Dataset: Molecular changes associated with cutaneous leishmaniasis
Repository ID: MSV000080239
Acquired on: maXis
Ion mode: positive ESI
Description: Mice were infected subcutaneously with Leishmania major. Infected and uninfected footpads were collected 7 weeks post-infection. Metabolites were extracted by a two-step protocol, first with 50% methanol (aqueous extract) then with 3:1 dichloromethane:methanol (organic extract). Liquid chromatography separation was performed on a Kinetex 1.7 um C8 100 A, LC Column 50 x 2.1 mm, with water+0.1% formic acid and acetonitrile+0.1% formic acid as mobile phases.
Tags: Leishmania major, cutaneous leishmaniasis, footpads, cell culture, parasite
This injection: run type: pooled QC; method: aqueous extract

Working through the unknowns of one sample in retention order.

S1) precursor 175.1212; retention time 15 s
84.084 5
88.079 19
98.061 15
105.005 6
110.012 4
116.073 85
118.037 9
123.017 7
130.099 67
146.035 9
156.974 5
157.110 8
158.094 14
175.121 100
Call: Losses from the precursor: NH3 to 158.094, CH3NO to 130.099. Formula: undetermined. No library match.

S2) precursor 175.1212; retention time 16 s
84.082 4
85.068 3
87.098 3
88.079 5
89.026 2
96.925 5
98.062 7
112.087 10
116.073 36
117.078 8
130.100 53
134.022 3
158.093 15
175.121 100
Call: Losses from the precursor: NH3 to 158.093, CH3NO to 130.100. Formula: undetermined. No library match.

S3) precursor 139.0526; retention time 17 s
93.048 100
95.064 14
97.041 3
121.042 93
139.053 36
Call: Losses from the precursor: H2O to 121.042, CO2 to 95.064, CH2O2 to 93.048. Candidate ion formulas, none certain: C4H12O3P+ 0.64. Top candidate: [M+H]+ of C4H11O3P. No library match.

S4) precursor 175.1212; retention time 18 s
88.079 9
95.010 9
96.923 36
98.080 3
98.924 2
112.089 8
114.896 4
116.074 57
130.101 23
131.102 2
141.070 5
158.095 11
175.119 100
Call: Losses from the precursor: NH3 to 158.095, CH3NO to 130.101. Formula: undetermined. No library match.

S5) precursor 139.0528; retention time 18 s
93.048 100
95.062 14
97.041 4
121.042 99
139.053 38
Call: Losses from the precursor: H2O to 121.042, CO2 to 95.062, CH2O2 to 93.048. Candidate ion formulas, none certain: C4H12O3P+ 0.56. Top candidate: [M+H]+ of C4H11O3P. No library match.

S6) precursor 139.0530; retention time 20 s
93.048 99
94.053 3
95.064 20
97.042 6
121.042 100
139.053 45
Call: Losses from the precursor: H2O to 121.042, CO2 to 95.064, CH2O2 to 93.048. Candidate ion formulas, none certain: C4H12O3P+ 0.46. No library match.

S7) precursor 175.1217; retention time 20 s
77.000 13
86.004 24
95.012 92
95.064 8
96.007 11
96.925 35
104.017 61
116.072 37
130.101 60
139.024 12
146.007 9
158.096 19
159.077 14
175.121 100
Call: Losses from the precursor: NH3 to 158.096, CH3NO to 130.101. Formula: undetermined. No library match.

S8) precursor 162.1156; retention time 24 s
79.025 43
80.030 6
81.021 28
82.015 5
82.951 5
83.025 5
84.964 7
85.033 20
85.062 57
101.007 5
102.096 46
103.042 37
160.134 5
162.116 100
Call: Losses from the precursor: C3H9N to 103.042, C2H4O2 to 102.096. Formula: undetermined. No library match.

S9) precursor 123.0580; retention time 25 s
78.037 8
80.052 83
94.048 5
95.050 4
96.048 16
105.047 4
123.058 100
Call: Losses from the precursor: HCN to 96.048, HNCO to 80.052. Formula: undetermined. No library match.

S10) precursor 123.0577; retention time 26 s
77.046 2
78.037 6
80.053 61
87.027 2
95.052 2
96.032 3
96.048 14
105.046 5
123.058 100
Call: Losses from the precursor: HCN to 96.048, HNCO to 80.053. Formula: undetermined. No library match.

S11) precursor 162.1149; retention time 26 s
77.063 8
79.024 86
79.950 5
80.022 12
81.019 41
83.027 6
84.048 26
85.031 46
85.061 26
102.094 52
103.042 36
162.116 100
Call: Losses from the precursor: C3H9N to 103.042, C2H4O2 to 102.094. Formula: undetermined. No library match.

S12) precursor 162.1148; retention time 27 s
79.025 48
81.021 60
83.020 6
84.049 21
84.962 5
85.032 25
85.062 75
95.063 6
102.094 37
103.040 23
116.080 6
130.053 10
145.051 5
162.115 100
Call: Composition C7H16NO3+; not identified further. Some main peaks are unassigned, so the spectrum may be mixed.

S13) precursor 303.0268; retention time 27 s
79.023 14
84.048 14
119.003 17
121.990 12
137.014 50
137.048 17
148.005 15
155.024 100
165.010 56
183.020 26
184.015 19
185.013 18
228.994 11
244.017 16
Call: Candidate ion formulas, none certain: C10H11N2O7S+ 0.15. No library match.

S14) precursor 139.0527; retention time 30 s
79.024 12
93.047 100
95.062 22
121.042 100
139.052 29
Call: Losses from the precursor: H2O to 121.042, CO2 to 95.062, CH2O2 to 93.047. Candidate ion formulas, none certain: C4H12O3P+ 0.64. Top candidate: [M+H]+ of C4H11O3P. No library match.

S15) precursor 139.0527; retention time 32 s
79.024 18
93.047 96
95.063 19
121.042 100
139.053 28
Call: Losses from the precursor: H2O to 121.042, CO2 to 95.063, CH2O2 to 93.047. Candidate ion formulas, none certain: C4H12O3P+ 0.63. Top candidate: [M+H]+ of C4H11O3P. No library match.

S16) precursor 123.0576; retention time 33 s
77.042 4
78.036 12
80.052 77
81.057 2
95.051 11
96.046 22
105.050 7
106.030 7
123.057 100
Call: Losses from the precursor: HCN to 96.046, HNCO to 80.052, CH3NO to 78.036. Formula: undetermined. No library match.

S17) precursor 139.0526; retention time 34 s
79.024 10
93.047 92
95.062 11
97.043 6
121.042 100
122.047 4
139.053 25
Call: Losses from the precursor: H2O to 121.042, CO2 to 95.062, CH2O2 to 93.047. Candidate ion formulas, none certain: C4H12O3P+ 0.51. Top candidate: [M+H]+ of C4H11O3P. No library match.

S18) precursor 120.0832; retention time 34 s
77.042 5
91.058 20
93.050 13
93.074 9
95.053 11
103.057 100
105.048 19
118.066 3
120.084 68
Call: Tentative composition C5H14NS+. The call may need more than this one scan. (p = 0.63).
Peaks:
  120.084 C5H14NS+ (precursor)
  103.057 C5H11S+
  91.058 C4H11S+
  77.042 C3H9S+

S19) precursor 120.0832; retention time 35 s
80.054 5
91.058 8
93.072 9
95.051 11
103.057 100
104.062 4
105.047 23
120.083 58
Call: Losses from the precursor: NH3 to 103.057. Candidate ion formulas, none certain: C5H14NS+ 0.19. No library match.

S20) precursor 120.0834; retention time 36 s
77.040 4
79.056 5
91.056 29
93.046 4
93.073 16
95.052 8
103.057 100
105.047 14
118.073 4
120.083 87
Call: Tentative composition C5H14NS+. The call may need more than this one scan. (p = 0.74).
Peaks:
  120.083 C5H14NS+ (precursor)
  103.057 C5H11S+
  91.056 C4H11S+

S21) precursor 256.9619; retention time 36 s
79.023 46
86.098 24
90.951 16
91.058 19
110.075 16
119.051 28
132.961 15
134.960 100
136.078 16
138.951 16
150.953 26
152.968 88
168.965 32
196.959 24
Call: Formula: undetermined. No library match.

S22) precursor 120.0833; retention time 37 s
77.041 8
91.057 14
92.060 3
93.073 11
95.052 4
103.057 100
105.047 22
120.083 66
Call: Tentative composition C5H14NS+. The call may need more than this one scan. (p = 0.71).
Peaks:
  120.083 C5H14NS+ (precursor)
  103.057 C5H11S+
  91.057 C4H11S+
  77.041 C3H9S+

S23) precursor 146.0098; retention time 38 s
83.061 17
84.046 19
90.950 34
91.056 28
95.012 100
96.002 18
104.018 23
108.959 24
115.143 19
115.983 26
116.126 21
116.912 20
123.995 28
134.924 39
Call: Formula: undetermined. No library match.

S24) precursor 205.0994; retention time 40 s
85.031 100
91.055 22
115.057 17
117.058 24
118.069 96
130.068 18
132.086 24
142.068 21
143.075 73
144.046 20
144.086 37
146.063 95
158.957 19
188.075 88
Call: Tentative composition C11H13N2O2+. A better scan would help confirm this. Some main peaks are unassigned, so the spectrum may be mixed.

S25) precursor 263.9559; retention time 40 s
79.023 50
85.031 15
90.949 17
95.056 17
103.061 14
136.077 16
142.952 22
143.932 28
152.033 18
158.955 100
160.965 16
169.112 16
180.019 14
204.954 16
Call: Formula: undetermined. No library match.

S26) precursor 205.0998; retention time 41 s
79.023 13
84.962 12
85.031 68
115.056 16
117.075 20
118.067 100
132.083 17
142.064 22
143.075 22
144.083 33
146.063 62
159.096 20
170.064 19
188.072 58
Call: Tentative composition C11H13N2O2+. A better scan would help confirm this. (p = 0.86).
Structure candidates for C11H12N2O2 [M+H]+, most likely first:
  Tryptophan, NC(Cc1c[nH]c2ccccc12)C(=O)O, p=0.21
  something else, p=0.79
Peaks:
  188.072 C11H10NO2+
  144.083 C10H10N+
  142.064 C10H8N+
  132.083 C9H10N+
  118.067 C8H8N+
  115.056 C9H7+

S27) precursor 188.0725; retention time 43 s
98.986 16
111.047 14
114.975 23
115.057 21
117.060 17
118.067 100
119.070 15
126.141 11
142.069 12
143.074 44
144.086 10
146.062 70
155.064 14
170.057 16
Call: Tentative composition C11H10NO2+. Some main peaks are unassigned, so the spectrum may be mixed.

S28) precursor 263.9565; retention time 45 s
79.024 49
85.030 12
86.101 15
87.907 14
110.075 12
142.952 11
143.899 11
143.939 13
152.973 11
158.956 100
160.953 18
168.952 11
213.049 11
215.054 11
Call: Formula: undetermined. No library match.

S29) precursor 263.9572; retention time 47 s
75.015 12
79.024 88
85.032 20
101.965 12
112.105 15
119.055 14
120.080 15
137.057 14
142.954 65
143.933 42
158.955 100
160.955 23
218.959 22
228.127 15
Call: Formula: undetermined. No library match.
